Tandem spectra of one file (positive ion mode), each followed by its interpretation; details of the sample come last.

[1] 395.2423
• 93.0707(4) <C7H9+>
• 95.0855(4) <C7H11+>
• 99.0441(3) <C5H7O2+>
• 99.0804(3) <C6H11O+>
• 107.0854(5) <C8H11+>
• 109.1011(4) <C8H13+>
• 123.0804(3)
• 125.0962(6)
• 127.1132(4)
• 195.0995(4)
• 209.1195(5)
• 259.1679(4) <C17H23O2+ loss of C5H12O4>
• 379.3128(4)
• 395.2421(100) <C22H35O6+ (precursor)>
Annotation?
Ion formula probably C22H35O6+. This scan alone may not settle the call. (p = 0.79). It comes off at 4.5 min.

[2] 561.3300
• 55.0547(33) <C4H7+>
• 59.0495(37) <C3H7O+>
• 71.0494(33) <C4H7O+>
• 81.0700(35) <C6H9+>
• 83.0492(43) <C5H7O+>
• 83.0856(48) <C6H11+>
• 95.0853(38) <C7H11+>
• 97.1011(49) <C7H13+>
• 107.0856(55) <C8H11+>
• 111.0803(33) <C7H11O+>
• 125.0961(100)
• 143.1067(35) <C8H15O2+>
• 189.1149(43)
• 227.1273(57) <C12H19O4+>
Which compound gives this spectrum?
Ion formula probably C28H49O11+. It comes off at 4.6 min.

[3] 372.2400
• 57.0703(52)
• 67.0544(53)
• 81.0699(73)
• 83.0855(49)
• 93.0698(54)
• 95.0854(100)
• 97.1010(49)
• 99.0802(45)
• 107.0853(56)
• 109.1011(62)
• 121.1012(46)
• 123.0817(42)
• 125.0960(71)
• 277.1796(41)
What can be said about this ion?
Low-mass fragments fit 109.1011 C8H13+, 107.0853 C8H11+, 97.1010 C7H13+, 95.0854 C7H11+, 93.0698 C7H9+, 83.0855 C6H11+, 81.0699 C6H9+, 67.0544 C5H7+, 57.0703 C4H9+. Formula candidates: C19H34NO6+, score 0.26. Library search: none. It comes off at 4.6 min.

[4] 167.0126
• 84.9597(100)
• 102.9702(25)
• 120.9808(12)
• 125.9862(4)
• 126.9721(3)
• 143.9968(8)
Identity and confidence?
Likely inorganic or metal-containing ion. (p = 0.80). It comes off at 4.6 min.

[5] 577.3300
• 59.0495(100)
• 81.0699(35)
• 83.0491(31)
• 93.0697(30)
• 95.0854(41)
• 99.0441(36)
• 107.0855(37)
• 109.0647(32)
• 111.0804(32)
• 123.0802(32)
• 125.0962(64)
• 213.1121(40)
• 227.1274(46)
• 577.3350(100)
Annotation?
Low-mass fragments fit 107.0855 C8H11+, 95.0854 C7H11+, 93.0697 C7H9+, 81.0699 C6H9+, 59.0495 C3H7O+. Formula: undetermined. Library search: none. It comes off at 4.6 min.

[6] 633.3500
• 81.0700(19) <C6H9+>
• 83.0863(18) <C6H11+>
• 95.0857(23) <C7H11+>
• 97.1012(42) <C7H13+>
• 99.0450(18) <C5H7O2+>
• 107.0855(31) <C8H11+>
• 109.1014(35) <C8H13+>
• 125.0962(66)
• 135.0820(19)
• 153.0928(19)
• 163.1138(18)
• 173.1194(18)
• 189.1121(61) <C9H17O4+>
• 227.1275(100) <C12H19O4+>
Best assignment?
Ion formula probably C31H53O13+. This ion alone may not settle the call. (p = 0.68). It comes off at 4.6 min.

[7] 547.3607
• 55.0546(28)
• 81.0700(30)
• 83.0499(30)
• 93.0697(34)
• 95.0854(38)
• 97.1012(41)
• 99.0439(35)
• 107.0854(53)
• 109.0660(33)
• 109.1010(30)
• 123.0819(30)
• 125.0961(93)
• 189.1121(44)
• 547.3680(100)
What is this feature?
Low-mass fragments fit 109.1010 C8H13+, 109.0660 C7H9O+, 107.0854 C8H11+, 97.1012 C7H13+, 95.0854 C7H11+, 93.0697 C7H9+, 83.0499 C5H7O+, 81.0700 C6H9+, 55.0546 C4H7+. Formula: undetermined. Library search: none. It comes off at 4.6 min.

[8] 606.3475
• 83.0855(30) <C6H11+>
• 97.1011(33) <C7H13+>
• 111.0803(15) <C7H11O+>
• 125.0961(54)
• 153.0909(15) <C9H13O2+>
• 175.0964(23) <C8H15O4+>
• 189.1120(49) <C9H17O4+>
• 213.1120(42) <C11H17O4+>
• 227.1275(100) <C12H19O4+>
• 228.1306(14)
• 383.2060(28) <C20H31O7+>
• 397.2220(15) <C21H33O7+>
• 401.2166(40) <C20H33O8+>
• 415.2325(19) <C21H35O8+ loss of C8H17NO4>
What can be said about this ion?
Ion formula probably C29H52NO12+. It comes off at 4.7 min.

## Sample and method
Source: Homo sapiens
Mass spectrometer: Q Exactive
Preparation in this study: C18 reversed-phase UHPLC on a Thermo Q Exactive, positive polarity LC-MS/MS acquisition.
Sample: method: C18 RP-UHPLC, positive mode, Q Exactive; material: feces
Project: ONR HumanStudy
Keywords: Sleep
MassIVE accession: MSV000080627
